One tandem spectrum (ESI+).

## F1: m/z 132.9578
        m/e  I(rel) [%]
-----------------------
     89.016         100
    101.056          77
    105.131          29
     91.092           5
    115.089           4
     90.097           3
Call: Likely inorganic or metal-containing ion. This scan alone may not settle the call. It comes off at 582 s.

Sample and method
Organism or sample type: Homo sapiens
Mass spectrometer: LTQ Orbitrap Velos (Thermo Scientific)
Study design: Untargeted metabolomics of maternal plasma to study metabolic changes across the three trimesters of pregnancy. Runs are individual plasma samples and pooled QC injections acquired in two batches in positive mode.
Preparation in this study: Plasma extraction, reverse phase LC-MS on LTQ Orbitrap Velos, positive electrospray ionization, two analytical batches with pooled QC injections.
Run details: material: maternal plasma
Title: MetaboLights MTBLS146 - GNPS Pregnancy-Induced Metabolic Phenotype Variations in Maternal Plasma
